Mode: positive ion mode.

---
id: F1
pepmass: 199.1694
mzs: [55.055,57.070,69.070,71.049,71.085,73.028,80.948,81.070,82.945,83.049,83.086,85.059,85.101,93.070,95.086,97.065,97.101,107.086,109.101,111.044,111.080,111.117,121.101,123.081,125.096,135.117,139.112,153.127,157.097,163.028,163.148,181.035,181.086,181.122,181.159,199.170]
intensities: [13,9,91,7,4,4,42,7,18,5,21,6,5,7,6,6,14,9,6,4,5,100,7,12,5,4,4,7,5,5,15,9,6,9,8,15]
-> Ion C12H23O2+, likely [M+H]+ of C12H22O2; structure open. tR 6.3 min.
Assigned peaks: 55.055 C4H7+ | 57.070 C4H9+ | 69.070 C5H9+ | 71.049 C4H7O+ | 71.085 C5H11+ | 81.070 C6H9+ | 83.049 C5H7O+ | 83.086 C6H11+ | 85.101 C6H13+ | 93.070 C7H9+ | 95.086 C7H11+ | 97.065 C6H9O+ | 97.101 C7H13+ | 107.086 C8H11+ | 109.101 C8H13+ | 111.080 C7H11O+ | 111.117 C8H15+ | 121.101 C9H13+ | 125.096 C8H13O+ | 135.117 C10H15+ | 139.112 C9H15O+ | 153.127 C10H17O+ | 163.148 C12H19+ | 181.159 C12H21O+ | 199.170 precursor
Candidates for C12H22O2 [M+H]+, with the chance of each: 5-Dodecanolide, CCCCCCCC1CCCC(=O)O1 (0.13) | [(Z)-oct-4-enyl] 2-methylpropanoate, CCCC=CCCCOC(=O)C(C)C (0.06) | something else (0.81)

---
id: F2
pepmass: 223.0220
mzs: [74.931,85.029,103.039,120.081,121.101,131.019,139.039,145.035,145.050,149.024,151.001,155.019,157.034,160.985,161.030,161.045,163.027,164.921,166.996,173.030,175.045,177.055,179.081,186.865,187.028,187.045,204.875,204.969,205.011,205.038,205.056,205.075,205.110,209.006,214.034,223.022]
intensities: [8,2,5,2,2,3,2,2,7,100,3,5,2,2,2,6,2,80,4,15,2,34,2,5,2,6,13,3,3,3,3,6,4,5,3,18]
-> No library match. No confident formula. Fragments with one fitting formula: 103.039 C4H7O3+. tR 6.1 min.

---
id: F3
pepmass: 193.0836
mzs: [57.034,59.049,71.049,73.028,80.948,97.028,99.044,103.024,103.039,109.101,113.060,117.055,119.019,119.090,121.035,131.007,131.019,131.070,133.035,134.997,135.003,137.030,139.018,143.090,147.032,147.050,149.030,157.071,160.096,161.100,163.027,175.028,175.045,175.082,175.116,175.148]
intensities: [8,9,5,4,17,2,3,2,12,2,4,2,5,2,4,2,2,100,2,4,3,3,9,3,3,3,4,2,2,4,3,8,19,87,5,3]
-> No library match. No confident formula. Fragments with one fitting formula: 131.070 C6H11O3+, 103.039 C4H7O3+, 59.049 C3H7O+, 57.034 C3H5O+. tR 2.6 min.

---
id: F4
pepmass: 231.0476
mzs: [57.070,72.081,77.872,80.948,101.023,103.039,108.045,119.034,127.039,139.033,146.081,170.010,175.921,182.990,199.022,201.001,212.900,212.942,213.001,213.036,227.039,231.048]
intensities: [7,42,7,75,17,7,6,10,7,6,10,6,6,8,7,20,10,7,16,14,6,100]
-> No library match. No confident formula. Losses from the precursor: H2O to 213.036. Fragments with one fitting formula: 119.034 C4H7O4+, 108.045 C6H6NO+, 103.039 C4H7O3+, 101.023 C4H5O3+. tR 3.5 min.

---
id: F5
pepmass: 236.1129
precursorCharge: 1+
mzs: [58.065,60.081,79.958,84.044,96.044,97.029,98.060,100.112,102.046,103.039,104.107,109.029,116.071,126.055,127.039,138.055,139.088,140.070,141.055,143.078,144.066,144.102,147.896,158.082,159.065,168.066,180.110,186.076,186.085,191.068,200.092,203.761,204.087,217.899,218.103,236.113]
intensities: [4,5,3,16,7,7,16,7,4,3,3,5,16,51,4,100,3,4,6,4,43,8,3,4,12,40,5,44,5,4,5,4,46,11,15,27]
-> [M+H]+ of C9H17NO6; a weak lead is Methyl 2-acetamido-2-deoxy-glucopyranoside, COC1OC(CO)C(O)C(O)C1NC(C)=O or something close to it. Likely class: Organooxygen compounds. tR 6.4 min.
Assigned peaks: 60.081 C3H10N+ | 84.044 C4H6NO+ | 96.044 C5H6NO+ | 97.029 C5H5O2+ | 98.060 C5H8NO+ | 100.112 C6H14N+ | 109.029 C6H5O2+ | 116.071 C5H10NO2+ | 126.055 C6H8NO2+ | 127.039 C6H7O3+ | 138.055 C7H8NO2+ | 140.070 C7H10NO2+ | 141.055 C7H9O3+ | 144.066 C6H10NO3+ | 144.102 C7H14NO2+ | 158.082 C7H12NO3+ | 159.065 C7H11O4+ | 168.066 C8H10NO3+ | 186.076 C8H12NO4+ | 200.092 C9H14NO4+ | 204.087 C8H14NO5+ | 218.103 C9H16NO5+ | 236.113 precursor
Candidates for C9H17NO6 [M+H]+, with the chance of each: COC1C(O)C(CO)OC(O)C1NC(C)=O (0.13) | Methyl 2-acetamido-2-deoxy-glucopyranoside, COC1OC(CO)C(O)C(O)C1NC(C)=O (0.10) | something else (0.77)

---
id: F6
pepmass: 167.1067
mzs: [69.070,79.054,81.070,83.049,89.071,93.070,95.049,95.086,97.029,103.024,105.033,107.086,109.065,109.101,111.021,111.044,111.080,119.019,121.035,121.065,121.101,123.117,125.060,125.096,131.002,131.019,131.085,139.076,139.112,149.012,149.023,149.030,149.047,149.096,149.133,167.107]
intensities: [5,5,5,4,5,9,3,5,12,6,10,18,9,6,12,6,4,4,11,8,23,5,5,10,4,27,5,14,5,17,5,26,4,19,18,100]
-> Ion C10H15O2+, likely [M+H]+ of C10H14O2; structure open. tR 3.7 min.
Assigned peaks: 69.070 C5H9+ | 79.054 C6H7+ | 81.070 C6H9+ | 83.049 C5H7O+ | 93.070 C7H9+ | 95.049 C6H7O+ | 95.086 C7H11+ | 97.029 C5H5O2+ | 105.033 C7H5O+ | 107.086 C8H11+ | 109.065 C7H9O+ | 109.101 C8H13+ | 111.044 C6H7O2+ | 111.080 C7H11O+ | 121.065 C8H9O+ | 121.101 C9H13+ | 123.117 C9H15+ | 125.060 C7H9O2+ | 125.096 C8H13O+ | 131.085 C10H11+ | 139.076 C8H11O2+ | 139.112 C9H15O+ | 149.096 C10H13O+ | 167.107 precursor

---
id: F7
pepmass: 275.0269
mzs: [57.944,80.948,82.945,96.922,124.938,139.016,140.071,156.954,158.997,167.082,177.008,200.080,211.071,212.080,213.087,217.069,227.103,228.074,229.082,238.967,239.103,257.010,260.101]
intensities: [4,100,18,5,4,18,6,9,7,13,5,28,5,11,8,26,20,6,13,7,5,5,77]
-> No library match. No confident formula. tR 5.4 min.

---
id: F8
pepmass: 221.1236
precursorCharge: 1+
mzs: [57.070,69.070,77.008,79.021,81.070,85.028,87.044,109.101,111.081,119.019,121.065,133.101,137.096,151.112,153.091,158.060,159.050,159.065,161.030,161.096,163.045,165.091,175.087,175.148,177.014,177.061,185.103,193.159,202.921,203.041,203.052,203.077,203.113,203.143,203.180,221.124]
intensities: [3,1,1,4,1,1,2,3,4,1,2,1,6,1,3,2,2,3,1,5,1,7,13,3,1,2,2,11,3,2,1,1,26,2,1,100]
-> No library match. No confident formula. Losses from the precursor: H2O to 203.113. tR 6.0 min.

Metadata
Listed for the study as a whole: Synechococcus, environmental samples
Acquired on: Q Exactive HF
Preparation in this study: Extracts analysed by reversed-phase LC-MS/MS on a Q Exactive HF in positive mode; triplicate injections.
Method: positive mode LC-MS/MS, Q Exactive HF
Material: marine dissolved organic matter
Study: DOM Interlab-LCMS 2021 - Lab24
